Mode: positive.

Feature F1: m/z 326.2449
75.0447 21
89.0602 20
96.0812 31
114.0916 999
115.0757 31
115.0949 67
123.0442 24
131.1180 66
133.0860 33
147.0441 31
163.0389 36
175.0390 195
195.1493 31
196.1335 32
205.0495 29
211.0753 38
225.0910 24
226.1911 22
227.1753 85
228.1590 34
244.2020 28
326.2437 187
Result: Formula candidates: C17H32N3O3+ (score 0.60, explains 84%). Top candidate: [M+H]+ of C17H31N3O3. Assuming C17H32N3O3+: peaks explained: 227.1753 C12H23N2O2+, 175.0390 C10H7O3+, 131.1180 C6H15N2O+, 114.0916 C6H12NO+. RT = 143 s

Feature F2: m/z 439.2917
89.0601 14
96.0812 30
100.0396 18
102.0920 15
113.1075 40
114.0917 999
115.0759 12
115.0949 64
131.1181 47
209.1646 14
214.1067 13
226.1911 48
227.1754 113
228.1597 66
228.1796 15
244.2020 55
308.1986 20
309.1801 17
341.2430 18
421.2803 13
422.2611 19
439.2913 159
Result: Peaks explained: 244.2020 C12H26N3O2+, 228.1597 C12H22NO3+, 227.1754 C12H23N2O2+, 114.0917 C6H12NO+. Best ion formula, uncertain: C22H39N4O5+. Confidence 0.58. RT = 144 s

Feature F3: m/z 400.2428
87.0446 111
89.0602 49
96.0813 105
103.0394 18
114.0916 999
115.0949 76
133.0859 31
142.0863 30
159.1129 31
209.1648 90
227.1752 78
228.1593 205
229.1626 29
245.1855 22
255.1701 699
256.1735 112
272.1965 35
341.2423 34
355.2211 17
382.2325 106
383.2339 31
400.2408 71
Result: Formula candidates: C19H34N3O6+ (score 0.25, explains 76%). Losses from the precursor: H2O to 382.2325. Small ions: 114.0916 C6H12NO+, 96.0813 C6H10N+, 87.0446 C4H7O2+. RT = 145 s

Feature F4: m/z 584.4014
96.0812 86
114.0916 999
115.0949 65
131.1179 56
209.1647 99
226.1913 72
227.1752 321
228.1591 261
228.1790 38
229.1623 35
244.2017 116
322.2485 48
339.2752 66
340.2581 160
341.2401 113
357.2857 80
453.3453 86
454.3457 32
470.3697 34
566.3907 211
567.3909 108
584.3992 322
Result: Ion C29H54N5O7+, likely [M+H]+ of C29H53N5O7; structure open. Confidence 0.87. RT = 146 s.
Chance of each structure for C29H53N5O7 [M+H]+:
NC(=O)CCCCCNC(=O)CCCCCNC(=O)CCCCCNC(=O)CCCCCNC(=O)CCCC(=O)O (in silico): 19%
none of these: 81%

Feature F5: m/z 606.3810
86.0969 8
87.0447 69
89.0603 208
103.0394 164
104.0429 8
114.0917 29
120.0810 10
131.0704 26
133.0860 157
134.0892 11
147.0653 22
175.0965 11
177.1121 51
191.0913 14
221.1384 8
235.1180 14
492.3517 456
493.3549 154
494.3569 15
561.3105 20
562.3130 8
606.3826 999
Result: Ion C29H53N5NaO7+, likely [M+Na]+ of C29H53N5O7; structure open. Another ion of the same compound would help confirm this. Confidence 0.76. RT = 147 s

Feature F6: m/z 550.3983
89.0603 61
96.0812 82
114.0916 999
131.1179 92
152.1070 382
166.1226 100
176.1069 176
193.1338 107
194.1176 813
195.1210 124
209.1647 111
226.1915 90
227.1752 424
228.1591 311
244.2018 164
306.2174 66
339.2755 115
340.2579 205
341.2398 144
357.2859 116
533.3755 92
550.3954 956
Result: Ion C29H52N5O5+, likely [M+H]+ of C29H51N5O5; structure open. Confidence 0.81. RT = 148 s

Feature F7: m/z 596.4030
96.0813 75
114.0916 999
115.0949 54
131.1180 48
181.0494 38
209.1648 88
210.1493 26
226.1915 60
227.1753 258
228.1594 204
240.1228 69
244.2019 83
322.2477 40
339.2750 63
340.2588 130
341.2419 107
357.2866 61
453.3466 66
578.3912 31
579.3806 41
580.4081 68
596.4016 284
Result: Formula candidates: C33H55N3NaO5+ (score 0.15, explains 93%). Small ions: 114.0916 C6H12NO+, 96.0813 C6H10N+. RT = 148 s

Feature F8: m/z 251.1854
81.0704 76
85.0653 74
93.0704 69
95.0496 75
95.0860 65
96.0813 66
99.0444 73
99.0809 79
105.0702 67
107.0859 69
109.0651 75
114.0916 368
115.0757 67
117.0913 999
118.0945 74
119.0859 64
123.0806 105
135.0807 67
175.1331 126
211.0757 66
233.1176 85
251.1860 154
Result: Ion C12H27O5+, likely [M+H]+ of C12H26O5; structure open. Likely class: Organooxygen compounds. This scan alone may not settle the call. Confidence 0.92. RT = 149 s.
Chance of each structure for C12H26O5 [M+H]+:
CC(O)COCC(C)OC(C)COCC(C)O: 26%
Tetrapropylene glycol, CC(O)COC(C)COC(C)COC(C)CO: 16%
CC(O)COC(C)COCC(C)OCC(C)O: 15%
1-[2-[2-(2-hydroxypropoxy)propoxy]propoxy]propan-2-ol, CC(O)COCC(C)OCC(C)OCC(C)O: 8%
3-[3-[3-(3-hydroxypropoxy)propoxy]propoxy]propan-1-ol, OCCCOCCCOCCCOCCCO: 8%
none of these: 27%

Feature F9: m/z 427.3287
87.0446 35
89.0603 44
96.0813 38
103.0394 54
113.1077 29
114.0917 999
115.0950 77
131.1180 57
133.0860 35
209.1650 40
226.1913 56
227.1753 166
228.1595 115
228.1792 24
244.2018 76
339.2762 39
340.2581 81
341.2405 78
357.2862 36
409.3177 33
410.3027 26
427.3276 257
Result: Main product ions: 244.2018 C12H26N3O2+, 228.1595 C12H22NO3+, 227.1753 C12H23N2O2+, 226.1913 C12H24N3O+, 131.1180 C6H15N2O+, 114.0917 C6H12NO+. Ion C22H43N4O4+, likely [M+H]+ of C22H42N4O4; structure open. Confidence 0.80. RT = 150 s.
Chance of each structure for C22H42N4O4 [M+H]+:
CCCC(=O)NCCCCCC(=O)NCCCCCC(=O)NCCCCCC(N)=O (in silico): 16%
none of these: 84%

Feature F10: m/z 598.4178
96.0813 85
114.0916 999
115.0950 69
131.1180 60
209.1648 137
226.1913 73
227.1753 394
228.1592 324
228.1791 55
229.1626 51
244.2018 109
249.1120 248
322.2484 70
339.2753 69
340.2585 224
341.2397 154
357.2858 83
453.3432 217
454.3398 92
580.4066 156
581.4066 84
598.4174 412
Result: Small ions: 114.0916 C6H12NO+, 96.0813 C6H10N+. RT = 151 s

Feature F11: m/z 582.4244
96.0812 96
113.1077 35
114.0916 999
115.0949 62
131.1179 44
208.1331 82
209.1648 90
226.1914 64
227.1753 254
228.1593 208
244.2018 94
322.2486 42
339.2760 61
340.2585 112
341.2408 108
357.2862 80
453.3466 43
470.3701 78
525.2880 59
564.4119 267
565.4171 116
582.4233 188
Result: Peaks explained: 564.4119 C30H54N5O5+, 227.1753 C12H23N2O2+, 114.0916 C6H12NO+. Ion C30H56N5O6+, likely [M+H]+ of C30H55N5O6; structure open. Confidence 0.70. RT = 151 s

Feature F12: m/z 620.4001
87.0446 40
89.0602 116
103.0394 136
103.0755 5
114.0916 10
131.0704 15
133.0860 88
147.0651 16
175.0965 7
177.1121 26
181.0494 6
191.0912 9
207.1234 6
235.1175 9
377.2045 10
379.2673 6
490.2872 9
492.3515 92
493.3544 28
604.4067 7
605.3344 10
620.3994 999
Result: Small ions: 114.0916 C6H12NO+, 103.0394 C4H7O3+, 89.0602 C4H9O2+, 87.0446 C4H7O2+. Often a marker: 89.0602 (polyethylene glycol unit); isomers are possible. RT = 152 s

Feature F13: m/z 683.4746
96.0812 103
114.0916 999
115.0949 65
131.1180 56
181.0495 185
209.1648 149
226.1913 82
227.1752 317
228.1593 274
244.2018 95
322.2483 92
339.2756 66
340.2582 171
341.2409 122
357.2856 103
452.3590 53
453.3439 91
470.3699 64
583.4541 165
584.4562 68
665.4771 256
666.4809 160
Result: Small ions: 114.0916 C6H12NO+, 96.0812 C6H10N+. RT = 152 s

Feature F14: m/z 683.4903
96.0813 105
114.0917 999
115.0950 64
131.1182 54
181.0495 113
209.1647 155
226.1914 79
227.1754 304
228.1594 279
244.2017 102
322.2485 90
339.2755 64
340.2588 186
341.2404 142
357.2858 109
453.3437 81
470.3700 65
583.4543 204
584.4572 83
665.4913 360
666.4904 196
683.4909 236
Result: Small ions: 131.1182 C6H15N2O+, 114.0917 C6H12NO+, 96.0813 C6H10N+. RT = 154 s

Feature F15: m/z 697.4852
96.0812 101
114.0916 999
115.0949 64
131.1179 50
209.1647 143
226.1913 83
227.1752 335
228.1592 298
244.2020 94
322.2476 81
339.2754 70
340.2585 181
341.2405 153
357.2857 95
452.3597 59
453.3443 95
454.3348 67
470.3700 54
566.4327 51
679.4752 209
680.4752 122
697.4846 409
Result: Fragment formulas: 227.1752 C12H23N2O2+, 114.0916 C6H12NO+. Ion C35H65N6O8+, likely [M+H]+ of C35H64N6O8; structure open. Confidence 0.84. RT = 155 s.
Chance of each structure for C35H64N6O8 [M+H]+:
NC(=O)CCCCCNC(=O)CCCCCNC(=O)CCCCCNC(=O)CCCCCNC(=O)CCCCCNC(=O)CCCC(=O)O (in silico): 10%
none of these: 90%

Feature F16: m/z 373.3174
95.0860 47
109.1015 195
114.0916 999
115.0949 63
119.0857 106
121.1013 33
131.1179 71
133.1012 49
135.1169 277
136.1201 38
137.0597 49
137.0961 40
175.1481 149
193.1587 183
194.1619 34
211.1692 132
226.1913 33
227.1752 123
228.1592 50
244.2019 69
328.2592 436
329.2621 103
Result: Formula candidates: C19H41N4O3+ (score 0.33, explains 86%). Small ions: 135.1169 C10H15+, 119.0857 C9H11+, 114.0916 C6H12NO+, 109.1015 C8H13+. RT = 156 s

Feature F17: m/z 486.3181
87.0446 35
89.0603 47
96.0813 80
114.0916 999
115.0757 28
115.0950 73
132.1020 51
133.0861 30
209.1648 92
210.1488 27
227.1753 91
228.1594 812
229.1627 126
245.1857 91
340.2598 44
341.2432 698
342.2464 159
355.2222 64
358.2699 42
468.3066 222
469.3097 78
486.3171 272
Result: Likely O=C(O)CCCCCNC(=O)CCCCCNC(=O)CCCCCNC(=O)CCCCC(=O)O (C24H43N3O7, [M+H]+). Likely class: Carboxylic acids and derivatives. Confidence 0.70. RT = 156 s.
Chance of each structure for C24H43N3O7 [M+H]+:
O=C(O)CCCCCNC(=O)CCCCCNC(=O)CCCCCNC(=O)CCCCC(=O)O: 70%
none of these: 30%

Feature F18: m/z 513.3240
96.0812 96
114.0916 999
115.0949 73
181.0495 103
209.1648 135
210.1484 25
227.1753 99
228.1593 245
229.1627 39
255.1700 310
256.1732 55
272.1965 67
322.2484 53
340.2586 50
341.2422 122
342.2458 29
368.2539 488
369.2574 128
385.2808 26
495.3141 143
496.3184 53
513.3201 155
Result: Losses from the precursor: H2O to 495.3141. Small ions: 114.0916 C6H12NO+, 96.0812 C6H10N+. RT = 157 s

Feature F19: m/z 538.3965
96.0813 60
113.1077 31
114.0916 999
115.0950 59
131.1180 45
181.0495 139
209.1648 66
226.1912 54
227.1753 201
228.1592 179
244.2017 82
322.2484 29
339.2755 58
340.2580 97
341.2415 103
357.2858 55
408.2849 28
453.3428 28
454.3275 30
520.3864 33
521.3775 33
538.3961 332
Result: Small ions: 114.0916 C6H12NO+, 96.0813 C6H10N+. RT = 158 s

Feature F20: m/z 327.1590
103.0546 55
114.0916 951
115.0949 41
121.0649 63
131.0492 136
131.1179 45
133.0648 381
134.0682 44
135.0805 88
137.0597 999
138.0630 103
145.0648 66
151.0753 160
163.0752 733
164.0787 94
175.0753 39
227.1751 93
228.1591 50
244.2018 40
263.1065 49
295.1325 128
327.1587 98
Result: Best ion formula, uncertain: C20H23O4+. Confidence 0.80. RT = 158 s

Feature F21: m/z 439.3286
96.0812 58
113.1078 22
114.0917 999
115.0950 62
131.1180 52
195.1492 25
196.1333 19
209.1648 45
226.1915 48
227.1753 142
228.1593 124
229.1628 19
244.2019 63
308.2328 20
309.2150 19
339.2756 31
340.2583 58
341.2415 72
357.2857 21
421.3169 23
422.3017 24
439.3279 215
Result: Formula candidates: C23H43N4O4+ (score 0.79, explains 79%). Top candidate: [M+H]+ of C23H42N4O4. Assuming C23H43N4O4+: main product ions: 244.2019 C12H26N3O2+, 228.1593 C12H22NO3+, 227.1753 C12H23N2O2+, 131.1180 C6H15N2O+, 114.0917 C6H12NO+, 96.0812 C6H10N+. RT = 158 s

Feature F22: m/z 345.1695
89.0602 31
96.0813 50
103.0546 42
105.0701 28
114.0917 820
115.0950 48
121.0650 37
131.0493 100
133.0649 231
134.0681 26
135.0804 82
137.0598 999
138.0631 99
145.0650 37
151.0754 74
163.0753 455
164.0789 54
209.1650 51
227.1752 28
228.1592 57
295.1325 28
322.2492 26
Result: Assigned ions: 163.0753 C10H11O2+, 151.0754 C9H11O2+, 137.0598 C8H9O2+, 135.0804 C9H11O+, 133.0649 C9H9O+, 131.0493 C9H7O+. The ion is C20H25O5+. Confidence 0.93. RT = 159 s.
Chance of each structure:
Secoisolariciresinol, COc1cc(CC(CO)C(CO)Cc2ccc(O)c(OC)c2)ccc1O as [M+H-H2O]+: 24%
3,4-Divanillyltetrahydrofuran, COc1cc(CC2COCC2Cc2ccc(O)c(OC)c2)ccc1O as [M+H]+: 21%
C=CCC1CC2(C(C)Cc3ccc(OC)c(O)c3)OCOC2=CC1=O as [M+H]+: 4%
none of these: 51%

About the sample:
Source given for the study: environmental samples
Acquired on: Q Exactive
Preparation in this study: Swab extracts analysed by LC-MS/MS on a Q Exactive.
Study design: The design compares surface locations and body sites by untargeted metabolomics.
This injection: material: car surface swab
Study: MS Human habitat Group 3
